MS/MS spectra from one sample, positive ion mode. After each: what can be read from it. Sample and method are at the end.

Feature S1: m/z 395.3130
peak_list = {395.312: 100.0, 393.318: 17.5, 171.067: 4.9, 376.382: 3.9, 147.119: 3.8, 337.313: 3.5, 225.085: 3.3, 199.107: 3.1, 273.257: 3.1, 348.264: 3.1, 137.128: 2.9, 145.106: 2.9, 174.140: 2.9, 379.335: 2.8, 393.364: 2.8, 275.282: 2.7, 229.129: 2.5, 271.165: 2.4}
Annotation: The ion is C22H44NaO4+. Another ion of the same compound would help confirm this. Elutes at 6.9 min.

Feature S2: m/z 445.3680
peak_list = {165.091: (100.0, "C10H13O2+"), 166.094: 13.5, 445.367: (12.8, "C29H49O3+ (precursor)"), 164.085: 12.2, 427.360: 10.9, 205.123: 9.3, 177.091: (6.6, "C11H13O2+"), 189.092: (6.5, "C12H13O2+"), 137.095: (5.6, "C9H13O+"), 135.081: 5.4, 119.086: (5.2, "C9H11+"), 428.356: 5.0, 81.069: 4.7, 399.333: 4.7, 121.066: 4.4, 203.106: (4.4, "C13H15O2+")}
Annotation: The ion is C29H49O3+. This scan alone may not settle the call. (p = 0.97). Elutes at 7.0 min.

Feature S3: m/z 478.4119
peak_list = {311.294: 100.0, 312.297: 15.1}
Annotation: The ion is C26H56NO6+. Some main peaks are unassigned, so the spectrum may be mixed. Elutes at 6.7 min.

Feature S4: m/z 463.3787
peak_list = {445.368: (100.0, "C29H49O3+"), 446.367: 26.1, 95.086: (14.4, "C7H11+"), 336.326: 13.0, 126.024: 10.8, 83.087: 10.3, 427.359: 9.0, 463.377: (8.9, "C29H51O4+ (precursor)"), 105.070: (8.6, "C8H9+"), 403.360: 8.5, 121.103: 8.3, 135.117: (7.5, "C10H15+"), 159.117: (7.0, "C12H15+"), 165.091: (7.0, "C10H13O2+"), 334.163: 6.2, 387.334: 6.2, 299.079: 5.7, 278.099: 5.1}
Annotation: Best ion formula, uncertain: C29H51O4+. (p = 0.77). Elutes at 7.0 min.

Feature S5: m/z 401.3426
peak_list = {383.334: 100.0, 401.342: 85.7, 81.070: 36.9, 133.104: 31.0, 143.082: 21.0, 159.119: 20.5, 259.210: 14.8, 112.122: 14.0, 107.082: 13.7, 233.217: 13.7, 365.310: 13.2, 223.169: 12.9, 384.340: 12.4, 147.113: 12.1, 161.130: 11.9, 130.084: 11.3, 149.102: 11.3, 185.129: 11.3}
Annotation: Best ion formula, uncertain: C27H45O2+. This scan alone may not settle the call. Elutes at 6.9 min.

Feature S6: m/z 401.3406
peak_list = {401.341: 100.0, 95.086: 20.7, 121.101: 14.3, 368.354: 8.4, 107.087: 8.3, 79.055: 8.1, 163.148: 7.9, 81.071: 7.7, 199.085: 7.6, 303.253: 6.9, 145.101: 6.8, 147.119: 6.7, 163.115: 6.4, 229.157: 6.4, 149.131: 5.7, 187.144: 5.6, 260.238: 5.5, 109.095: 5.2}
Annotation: Best ion formula, uncertain: C27H45O2+. Elutes at 7.0 min.

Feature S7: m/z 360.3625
peak_list = {360.361: (100.0, "C25H46N+ (precursor)"), 119.085: (52.4, "C9H11+"), 358.368: 16.0, 91.055: (8.5, "C7H7+"), 120.089: 7.9, 240.270: 7.5, 95.086: (7.4, "C7H11+"), 117.066: 6.2, 242.287: 4.9, 105.046: 4.5, 137.129: 3.6, 109.105: 3.4, 112.122: 3.4, 113.131: 2.9, 111.116: (2.8, "C8H15+"), 126.139: 2.8, 358.295: 2.8, 342.260: 2.6}
Annotation: Best ion formula, uncertain: C25H46N+. (p = 0.83). Elutes at 6.6 min.

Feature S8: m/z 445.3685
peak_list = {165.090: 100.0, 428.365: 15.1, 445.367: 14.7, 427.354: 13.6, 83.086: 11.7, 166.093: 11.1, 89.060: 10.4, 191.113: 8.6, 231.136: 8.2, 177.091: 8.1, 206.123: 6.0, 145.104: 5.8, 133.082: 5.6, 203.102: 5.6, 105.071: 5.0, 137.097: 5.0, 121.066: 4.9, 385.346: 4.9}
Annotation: Best ion formula, uncertain: C29H49O3+. Elutes at 7.1 min.

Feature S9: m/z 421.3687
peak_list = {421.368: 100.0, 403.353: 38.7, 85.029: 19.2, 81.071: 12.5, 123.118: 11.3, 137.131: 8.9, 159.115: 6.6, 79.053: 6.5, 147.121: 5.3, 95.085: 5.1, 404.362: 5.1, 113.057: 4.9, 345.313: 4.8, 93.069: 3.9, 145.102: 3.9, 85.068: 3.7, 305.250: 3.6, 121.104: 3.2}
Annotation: The ion is C27H49O3+. This scan alone may not settle the call. Elutes at 6.7 min.

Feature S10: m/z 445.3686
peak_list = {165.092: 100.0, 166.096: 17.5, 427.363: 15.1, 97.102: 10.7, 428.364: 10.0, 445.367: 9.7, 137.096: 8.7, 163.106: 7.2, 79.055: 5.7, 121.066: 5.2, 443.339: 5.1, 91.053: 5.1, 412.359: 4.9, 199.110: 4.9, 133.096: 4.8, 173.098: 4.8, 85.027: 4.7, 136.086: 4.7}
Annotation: The ion is C29H49O3+. This scan alone may not settle the call. Elutes at 7.0 min.

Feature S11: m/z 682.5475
peak_list = {339.326: (100.0, "C22H43O2+"), 340.329: 16.8, 538.519: (12.7, "C34H68NO3+"), 665.517: (11.7, "C36H73O10+"), 682.545: (10.2, "C36H76NO10+ (precursor)"), 89.059: 5.0, 539.518: 4.3}
Annotation: Likely formula C36H72O10 ([M+NH4]+, ion C36H76NO10+). (p = 0.86). Elutes at 6.9 min.
Chance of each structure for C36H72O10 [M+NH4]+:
- 0.18 CCCCCCCCCCCCCCCCCCCC(=O)OCCOCCOCCOCCOCCOCCOCCOCCO (in silico)
- 0.05 CCCCCCCCC=CCCCCCCCCOCCOCCOCCOCCOCCOCCOCCOCCOCCO
- 0.77 other

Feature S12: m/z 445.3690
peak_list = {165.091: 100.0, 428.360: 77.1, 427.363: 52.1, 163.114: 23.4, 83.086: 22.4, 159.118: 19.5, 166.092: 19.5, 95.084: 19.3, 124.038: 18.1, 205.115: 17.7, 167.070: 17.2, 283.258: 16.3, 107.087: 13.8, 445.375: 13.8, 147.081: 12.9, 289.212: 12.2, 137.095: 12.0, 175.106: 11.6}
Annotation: Best ion formula, uncertain: C29H49O3+. This scan alone may not settle the call. Elutes at 6.9 min.

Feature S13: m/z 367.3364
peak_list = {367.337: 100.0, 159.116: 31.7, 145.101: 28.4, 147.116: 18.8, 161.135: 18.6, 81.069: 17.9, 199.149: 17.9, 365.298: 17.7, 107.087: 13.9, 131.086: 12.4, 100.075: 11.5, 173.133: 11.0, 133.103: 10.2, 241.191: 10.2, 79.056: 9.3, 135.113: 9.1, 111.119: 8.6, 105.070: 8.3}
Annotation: Best ion formula, uncertain: C27H43+. Elutes at 6.8 min.

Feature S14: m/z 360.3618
peak_list = {360.363: (100.0, "C25H46N+ (precursor)"), 119.086: (87.9, "C9H11+"), 91.055: (23.5, "C7H7+"), 240.271: 11.5, 358.365: 8.8, 358.328: 8.5, 95.085: (7.3, "C7H11+"), 119.003: 6.7, 129.065: 5.9, 107.084: (5.0, "C8H11+"), 92.059: 4.6, 259.140: 4.5, 165.126: 4.1, 181.101: 3.9}
Annotation: Best ion formula, uncertain: C25H46N+. This scan alone may not settle the call. (p = 0.81). Elutes at 6.6 min.

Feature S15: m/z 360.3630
peak_list = {360.363: (100.0, "C25H46N+ (precursor)"), 119.085: (62.3, "C9H11+"), 358.368: 18.2, 91.054: (9.9, "C7H7+"), 240.267: 8.5, 123.118: 4.5, 77.036: 3.0, 358.292: 2.6, 202.102: 2.5}
Annotation: Best ion formula, uncertain: C25H46N+. This scan alone may not settle the call. (p = 0.81). Elutes at 6.7 min.

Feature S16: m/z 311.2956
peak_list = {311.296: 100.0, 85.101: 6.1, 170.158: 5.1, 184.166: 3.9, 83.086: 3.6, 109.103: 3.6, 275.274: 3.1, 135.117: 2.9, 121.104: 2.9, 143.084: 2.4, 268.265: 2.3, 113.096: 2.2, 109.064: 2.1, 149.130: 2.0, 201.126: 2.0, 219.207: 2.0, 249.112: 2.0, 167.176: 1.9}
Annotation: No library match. No confident formula. Mass differences fit 2 H2O to 275.274. Fragments with one fitting formula: 113.096 C7H13O+, 85.101 C6H13+, 83.086 C6H11+. Elutes at 6.6 min.

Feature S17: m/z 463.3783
peak_list = {445.366: (100.0, "C29H49O3+"), 85.029: (23.7, "C4H5O2+"), 446.370: 22.7, 121.102: 14.2, 427.362: 9.4, 81.069: (9.1, "C6H9+"), 109.102: (8.1, "C8H13+"), 83.086: (6.9, "C6H11+"), 123.118: 6.8, 403.360: 6.6, 447.376: 6.5, 463.379: (6.4, "C29H51O4+ (precursor)"), 95.086: (6.1, "C7H11+"), 79.054: (5.1, "C6H7+"), 395.370: 5.0, 111.084: 4.7, 387.324: (4.5, "C26H43O2+"), 336.322: 4.4}
Annotation: Likely formula C29H50O4 ([M+H]+, ion C29H51O4+). (p = 0.79). Elutes at 6.9 min.
Chance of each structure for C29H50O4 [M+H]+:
- 0.38 (3beta,22R,23R,24S)-3,22,23-Trihydroxystigmastan-6-one, CCC(C(C)C)C(O)C(O)C(C)C1CCC2C3CC(=O)C4CC(O)CCC4(C)C3CCC12C
- 0.03 COC1(OC)CCC2(C)C(C1)C(=O)CC1C2CCC2(C)C(C(C)CCCC(C)(C)O)CCC12
- 0.59 other

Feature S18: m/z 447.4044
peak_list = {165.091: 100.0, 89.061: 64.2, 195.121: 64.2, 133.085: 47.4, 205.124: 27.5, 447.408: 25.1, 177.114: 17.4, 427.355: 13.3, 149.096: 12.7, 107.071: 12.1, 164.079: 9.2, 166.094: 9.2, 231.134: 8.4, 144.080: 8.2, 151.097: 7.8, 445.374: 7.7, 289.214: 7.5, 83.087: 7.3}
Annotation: The ion is C26H55O5+. This scan alone may not settle the call. Elutes at 7.1 min.

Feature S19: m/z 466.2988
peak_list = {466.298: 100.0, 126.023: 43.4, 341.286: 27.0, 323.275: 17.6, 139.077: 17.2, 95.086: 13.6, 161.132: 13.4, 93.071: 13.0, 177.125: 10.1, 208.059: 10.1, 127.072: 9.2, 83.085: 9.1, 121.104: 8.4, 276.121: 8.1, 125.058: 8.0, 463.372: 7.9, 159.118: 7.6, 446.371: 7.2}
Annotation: The ion is C26H44NO4S+. Elutes at 7.1 min.

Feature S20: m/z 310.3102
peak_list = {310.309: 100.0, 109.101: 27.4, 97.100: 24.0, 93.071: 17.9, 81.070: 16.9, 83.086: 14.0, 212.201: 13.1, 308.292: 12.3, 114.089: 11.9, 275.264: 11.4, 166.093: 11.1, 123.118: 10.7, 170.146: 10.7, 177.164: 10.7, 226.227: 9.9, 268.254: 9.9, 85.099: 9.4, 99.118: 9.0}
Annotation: The ion is C20H40NO+. Elutes at 6.6 min.

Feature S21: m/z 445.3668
peak_list = {165.091: (100.0, "C10H13O2+"), 445.365: (13.9, "C29H49O3+ (precursor)"), 166.095: 11.3, 205.118: 10.3, 427.350: 8.6, 428.369: 6.4, 137.096: (5.3, "C9H13O+"), 219.134: 4.9, 191.104: 4.7, 97.102: 4.6, 109.102: (4.5, "C8H13+"), 139.075: (4.4, "C8H11O2+"), 275.271: 4.2}
Annotation: The ion is C29H49O3+. This scan alone may not settle the call. (p = 0.97). Elutes at 7.0 min.

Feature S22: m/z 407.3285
peak_list = {98.985: (100.0, "H4O4P+"), 405.324: 18.5, 294.168: 15.5, 182.050: 12.8, 116.994: 11.5, 154.049: 11.5, 407.326: (8.4, "C22H48O4P+ (precursor)"), 376.313: 7.2, 124.112: 5.2, 131.086: (5.2, "C10H11+"), 119.090: 4.7, 95.088: 4.3, 264.155: 4.3}
Annotation: Best ion formula, uncertain: C22H48O4P+. Class: Organic phosphoric acids and derivatives. (p = 0.61). Elutes at 7.1 min.

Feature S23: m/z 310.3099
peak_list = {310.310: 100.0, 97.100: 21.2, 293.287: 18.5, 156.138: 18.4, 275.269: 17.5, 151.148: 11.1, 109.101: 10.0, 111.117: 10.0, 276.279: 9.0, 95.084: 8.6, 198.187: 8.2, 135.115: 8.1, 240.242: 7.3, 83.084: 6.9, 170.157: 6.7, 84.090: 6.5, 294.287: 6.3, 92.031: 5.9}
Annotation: The ion is C20H40NO+. Elutes at 6.6 min.

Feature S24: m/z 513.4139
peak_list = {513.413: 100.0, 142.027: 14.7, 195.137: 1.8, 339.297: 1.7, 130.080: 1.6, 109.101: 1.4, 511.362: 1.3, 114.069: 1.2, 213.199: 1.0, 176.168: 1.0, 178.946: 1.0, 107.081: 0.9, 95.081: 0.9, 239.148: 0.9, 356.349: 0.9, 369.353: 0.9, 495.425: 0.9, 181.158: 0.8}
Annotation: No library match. No confident formula. Fragments with one fitting formula: 109.101 C8H13+, 107.081 C3H11N2O2+. Elutes at 7.0 min.

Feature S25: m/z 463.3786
peak_list = {445.367: (100.0, "C29H49O3+"), 446.370: 27.4, 403.355: (8.5, "C27H47O2+"), 85.030: 6.5, 447.377: 5.1, 427.362: 5.1, 135.117: (4.8, "C10H15+"), 463.381: (4.6, "C29H51O4+ (precursor)"), 109.103: 4.3}
Annotation: Likely formula C29H50O4 ([M+H]+, ion C29H51O4+). (p = 0.82). Elutes at 7.0 min.
Chance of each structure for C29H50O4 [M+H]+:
- 0.31 (3beta,22R,23R,24S)-3,22,23-Trihydroxystigmastan-6-one, CCC(C(C)C)C(O)C(O)C(C)C1CCC2C3CC(=O)C4CC(O)CCC4(C)C3CCC12C
- 0.69 other

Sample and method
Species: Homo sapiens
MS platform: maXis
Study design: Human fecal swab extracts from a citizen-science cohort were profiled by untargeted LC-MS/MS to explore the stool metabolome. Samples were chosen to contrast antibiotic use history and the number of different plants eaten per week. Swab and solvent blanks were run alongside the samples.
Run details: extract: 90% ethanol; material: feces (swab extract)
Study: AMG 500 09202016
